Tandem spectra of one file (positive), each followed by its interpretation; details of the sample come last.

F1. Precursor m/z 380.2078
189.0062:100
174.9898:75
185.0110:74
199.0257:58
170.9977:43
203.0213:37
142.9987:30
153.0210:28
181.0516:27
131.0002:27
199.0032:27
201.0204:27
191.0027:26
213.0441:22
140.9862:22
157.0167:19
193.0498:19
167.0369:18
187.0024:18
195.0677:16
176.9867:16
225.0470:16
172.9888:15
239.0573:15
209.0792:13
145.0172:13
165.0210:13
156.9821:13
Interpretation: Reads as metal adduct ion. RT = 11.8 min

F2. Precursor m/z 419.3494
137.0601:100 (C8H9O2+)
177.0909:85 (C11H13O2+)
191.1071:35 (C12H15O2+)
163.0755:18 (C10H11O2+)
138.0646:14
178.0945:12
192.1073:5
149.0960:4 (C10H13O+)
109.0658:4
121.0646:3
153.0204:3
Interpretation: [M+H]+ of C27H46O3; a weak lead is Cc1cc(O)cc2c1OC(C)(CCCC(C)CCCC(C)CCCC(C)CO)CC2 or something close to it. Class: Prenol lipids. RT = 12.2 min.
Ranked candidates for C27H46O3 [M+H]+: Cc1cc(O)cc2c1OC(C)(CCCC(C)CCCC(C)CCCC(C)CO)CC2 0.49; something else 0.51

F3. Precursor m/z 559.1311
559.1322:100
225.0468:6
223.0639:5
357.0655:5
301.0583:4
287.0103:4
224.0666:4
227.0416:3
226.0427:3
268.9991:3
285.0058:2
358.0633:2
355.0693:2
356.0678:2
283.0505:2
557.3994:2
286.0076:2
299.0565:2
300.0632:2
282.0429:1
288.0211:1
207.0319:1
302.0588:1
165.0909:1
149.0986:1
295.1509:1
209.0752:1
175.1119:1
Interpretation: Low-mass fragments fit 165.0909 C10H13O2+. Formula: undetermined. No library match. RT = 12.2 min

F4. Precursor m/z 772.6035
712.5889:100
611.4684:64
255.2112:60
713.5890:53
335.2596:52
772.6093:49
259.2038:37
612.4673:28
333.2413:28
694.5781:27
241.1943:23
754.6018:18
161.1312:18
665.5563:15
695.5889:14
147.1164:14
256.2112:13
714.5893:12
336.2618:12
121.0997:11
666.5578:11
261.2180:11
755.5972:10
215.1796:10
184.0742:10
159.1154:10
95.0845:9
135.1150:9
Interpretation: Low-mass fragments fit 147.1164 C11H15+. Formula: undetermined. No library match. RT = 12.1 min

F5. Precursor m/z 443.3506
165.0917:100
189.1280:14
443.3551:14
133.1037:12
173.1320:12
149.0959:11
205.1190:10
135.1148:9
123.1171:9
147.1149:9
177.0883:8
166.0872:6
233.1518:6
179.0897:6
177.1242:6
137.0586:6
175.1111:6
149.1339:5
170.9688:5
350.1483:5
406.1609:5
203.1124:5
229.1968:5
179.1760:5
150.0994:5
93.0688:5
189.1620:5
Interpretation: Ion formula C29H47O3+; adduct and structure open. A better scan would help confirm this. RT = 12.4 min

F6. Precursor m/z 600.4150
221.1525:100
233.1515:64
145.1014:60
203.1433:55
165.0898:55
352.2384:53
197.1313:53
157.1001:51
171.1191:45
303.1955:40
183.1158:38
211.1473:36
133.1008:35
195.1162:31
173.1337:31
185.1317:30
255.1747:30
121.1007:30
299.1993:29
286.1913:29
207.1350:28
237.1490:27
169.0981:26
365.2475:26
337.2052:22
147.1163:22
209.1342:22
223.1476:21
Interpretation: Low-mass fragments fit 147.1163 C11H15+, 145.1014 C11H13+, 133.1008 C10H13+, 121.1007 C9H13+. Formula: undetermined. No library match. RT = 11.3 min

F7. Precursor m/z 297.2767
135.1156:100 (C10H15+)
107.0860:79 (C8H11+)
121.1017:69 (C9H13+)
95.0858:56 (C7H11+)
149.1333:45
109.1005:39 (C8H13+)
93.0690:36 (C7H9+)
97.0654:34 (C6H9O+)
247.2424:30
91.0532:27 (C7H7+)
97.1009:25 (C7H13+)
153.1265:23 (C10H17O+)
111.0801:21 (C7H11O+)
123.1158:18 (C9H15+)
125.0939:17
177.1647:17
265.2544:16
191.1764:16
136.1204:15
111.1185:12
163.1494:12
181.1579:10 (C12H21O+)
205.1967:9
122.1042:9
79.0541:8 (C6H7+)
167.1426:8 (C11H19O+)
108.0881:8
96.0867:8
Interpretation: C19H37O2+; most likely C19H36O2 as [M+H]+. No structure assigned. RT = 11.1 min

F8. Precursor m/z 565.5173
265.2533:100
247.2417:72 (C18H31+)
149.1319:30 (C11H17+)
135.1159:30 (C10H15+)
121.1006:30 (C9H13+)
163.1474:26 (C12H19+)
266.2558:25
177.1649:24
109.1010:19 (C8H13+)
153.1281:19
139.1103:18
123.1157:17 (C9H15+)
95.0857:17 (C7H11+)
181.1562:16
111.1175:16 (C8H15+)
191.1787:16 (C14H23+)
107.0849:15 (C8H11+)
248.2456:15
167.1441:14
137.1326:12 (C10H17+)
209.1888:10 (C14H25O+)
97.1025:9
125.0973:9
195.1739:9 (C13H23O+)
529.4992:8
97.0658:8
205.1932:8
165.1622:7
Interpretation: Ion formula C36H69O4+; adduct and structure open. RT = 11.9 min

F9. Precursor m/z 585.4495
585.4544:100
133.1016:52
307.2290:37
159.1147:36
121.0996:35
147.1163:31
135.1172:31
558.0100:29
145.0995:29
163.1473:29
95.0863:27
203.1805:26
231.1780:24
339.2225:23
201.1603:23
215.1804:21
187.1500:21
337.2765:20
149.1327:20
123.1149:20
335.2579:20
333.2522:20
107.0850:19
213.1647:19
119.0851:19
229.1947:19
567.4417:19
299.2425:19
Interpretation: Mass differences fit H2O to 567.4417. Low-mass fragments fit 163.1473 C12H19+, 149.1327 C11H17+, 147.1163 C11H15+, 119.0851 C9H11+, 107.0850 C8H11+. Formula: undetermined. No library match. RT = 11.9 min

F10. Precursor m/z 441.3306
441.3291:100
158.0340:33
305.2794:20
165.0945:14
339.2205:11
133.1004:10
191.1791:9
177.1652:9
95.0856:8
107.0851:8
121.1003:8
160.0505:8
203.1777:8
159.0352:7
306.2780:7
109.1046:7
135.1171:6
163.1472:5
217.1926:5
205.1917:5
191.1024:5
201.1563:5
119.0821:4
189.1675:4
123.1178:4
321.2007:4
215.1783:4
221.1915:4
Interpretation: Low-mass fragments fit 163.1472 C12H19+, 135.1171 C10H15+, 133.1004 C10H13+, 121.1003 C9H13+, 107.0851 C8H11+, 95.0856 C7H11+. Formula: undetermined. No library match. RT = 11.9 min

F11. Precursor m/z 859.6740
441.3329:100 (C27H46NaO3+)
442.3367:28
440.3252:21 (C27H45NaO3+•)
857.6611:14
443.3385:3
859.6685:3
Interpretation: Tentative composition C54H92NaO6+. RT = 11.9 min

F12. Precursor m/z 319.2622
137.0591:100 (C8H9O2+)
109.0650:13 (C7H9O+)
151.0761:6
138.0568:5
84.0800:4
77.0401:3
199.0365:3
Interpretation: C21H35O2+; most likely C21H34O2 as [M+H]+. No structure assigned. RT = 11.9 min.
Ranked candidates for C21H34O2 [M+H]+: CCCCCCCCCCCCCCC1=CC(=O)C(C)=CC1=O (in silico) 0.12; CCCCCCCCCCCCCCC1=CC(=O)C=C(C)C1=O (in silico) 0.03; something else 0.85

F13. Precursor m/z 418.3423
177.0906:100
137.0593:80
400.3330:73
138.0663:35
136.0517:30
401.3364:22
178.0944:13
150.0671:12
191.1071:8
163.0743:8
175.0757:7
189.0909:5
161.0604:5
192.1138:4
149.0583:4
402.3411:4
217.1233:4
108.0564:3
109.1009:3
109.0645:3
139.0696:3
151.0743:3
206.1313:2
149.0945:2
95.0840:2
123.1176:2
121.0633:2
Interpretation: Mass differences fit H2O to 400.3330. Formula candidates: C23H49NO3P+ (score 0.25, explains 71%). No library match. RT = 11.9 min

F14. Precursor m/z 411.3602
203.1787:100 (C15H23+)
95.0851:78 (C7H11+)
135.1169:60 (C10H15+)
189.1644:56
109.1001:54 (C8H13+)
161.1316:54 (C12H17+)
121.1026:48
191.1773:47
133.1015:43 (C10H13+)
177.1612:43
149.1312:41 (C11H17+)
147.1160:40 (C11H15+)
175.1503:38
187.1465:37
119.0851:37 (C9H11+)
229.1951:30 (C17H25+)
201.1654:26
215.1800:25
217.1963:24
123.1159:22 (C9H15+)
243.2162:22
411.3592:21 (precursor)
176.1524:19
163.1443:19
105.0687:19 (C8H9+)
202.1703:18 (C15H22+•)
145.0993:17
393.3492:17 (C29H45+ (H2O lost))
Interpretation: C29H47O+; most likely C29H46O as [M+H]+. No structure assigned. RT = 11.3 min.
Ranked candidates for C29H46O [M+H]+: CC1(C)CCC2CCC3(C)C(=CCC4C5(C)CCC(=O)C(C)(C)C5CCC43C)C2C1 0.26; CC1CCC2(C)CCC3(C)C(=CCC4C5(C)CCC(=O)C(C)C5CCC43C)C2C1C 0.03; something else 0.71

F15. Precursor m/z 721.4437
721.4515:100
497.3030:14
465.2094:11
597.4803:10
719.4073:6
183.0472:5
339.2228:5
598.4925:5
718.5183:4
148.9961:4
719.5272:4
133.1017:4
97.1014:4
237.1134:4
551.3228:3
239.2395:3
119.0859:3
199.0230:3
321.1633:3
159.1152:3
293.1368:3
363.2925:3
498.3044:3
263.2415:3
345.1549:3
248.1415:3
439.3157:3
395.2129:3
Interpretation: Low-mass fragments fit 119.0859 C9H11+, 97.1014 C7H13+. Formula: undetermined. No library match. RT = 12.1 min

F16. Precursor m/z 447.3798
165.0909:100 (C10H13O2+)
136.0744:24
165.0572:19
166.0943:7
167.0926:6
182.0743:4
149.0949:4
205.1170:4
119.0503:4
137.1001:3
123.0492:3
144.0889:3
147.0679:3
Interpretation: C29H51O3+; most likely C29H50O3 as [M+H]+. No structure assigned. RT = 11.1 min.
Ranked candidates for C29H50O3 [M+H]+: Cc1c(C)c2c(c(C)c1O)CCC(C)(CCCC(C)CC(O)CC(C)CCCC(C)C)O2 0.29; Cc1c(C)c2c(c(C)c1O)CCC(C)(CCCC(C)CCCC(C)CCCC(C)(C)O)O2 0.13; Cc1c(C)c2c(c(C)c1O)CCC(C)(CCCC(C)CCCC(C)CCC(O)C(C)C)O2 0.08; 13-hydroxy-alpha-tocopherol, Cc1c(C)c2c(c(C)c1O)CCC(C)(CCCC(C)CCCC(C)CCCC(C)CO)O2 0.07; Cc1c(C)c2c(c(C)c1O)CCC(C)(CCCCCCCCCCCCCCCCO)O2 0.05; something else 0.38

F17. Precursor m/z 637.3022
581.2433:100 (C29H43O8P2+ (C4H8 lost))
393.0871:47
525.1804:46 (C25H35O8P2+)
337.0225:45 (C11H15O8P2+)
582.2464:35
637.3051:23 (precursor)
526.1827:11
469.1201:9
147.1174:8 (C11H15+)
239.0467:7 (C11H12O4P+)
394.0886:7
338.0281:6
583.2496:5
295.1073:4
527.1910:2
470.1173:2
Interpretation: Tentative composition C33H51O8P2+. RT = 11.9 min.
Ranked candidates for C33H50O8P2 [M+H]+: CC(C)(C)c1ccc(OP2(=O)OCC3(CO2)COP(=O)(Oc2ccc(C(C)(C)C)cc2C(C)(C)C)OC3)c(C(C)(C)C)c1 0.47; something else 0.53

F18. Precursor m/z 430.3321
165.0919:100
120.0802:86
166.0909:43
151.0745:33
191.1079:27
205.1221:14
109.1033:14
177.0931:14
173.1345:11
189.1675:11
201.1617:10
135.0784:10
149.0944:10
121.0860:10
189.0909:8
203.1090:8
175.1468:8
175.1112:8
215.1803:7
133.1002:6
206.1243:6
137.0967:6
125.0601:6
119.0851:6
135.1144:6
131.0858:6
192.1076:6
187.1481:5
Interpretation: Low-mass fragments fit 131.0858 C10H11+, 120.0802 C8H10N+, 119.0851 C9H11+. Commonly read as 120.0802 (phenylalanine immonium), though other structures fit. Formula: undetermined. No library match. RT = 11.8 min

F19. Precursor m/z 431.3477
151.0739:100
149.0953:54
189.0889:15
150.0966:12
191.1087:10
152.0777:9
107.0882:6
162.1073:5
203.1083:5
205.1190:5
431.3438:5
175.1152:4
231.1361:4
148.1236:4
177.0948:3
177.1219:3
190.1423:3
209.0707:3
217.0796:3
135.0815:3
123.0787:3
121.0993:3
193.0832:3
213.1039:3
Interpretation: Tentative composition C28H47O3+. A better scan would help confirm this. RT = 12.3 min

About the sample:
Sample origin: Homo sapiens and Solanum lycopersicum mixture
Acquired on: maXis
Study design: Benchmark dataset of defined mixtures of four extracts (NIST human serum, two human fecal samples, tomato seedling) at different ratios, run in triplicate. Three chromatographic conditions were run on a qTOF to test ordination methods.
Sample: material: mixture of human serum (NIST SRM 1950), human fecal extracts and tomato seedling extract; serum percent: 0; extract: 70/30 methanol/water, SPE Oasis HLB
Study: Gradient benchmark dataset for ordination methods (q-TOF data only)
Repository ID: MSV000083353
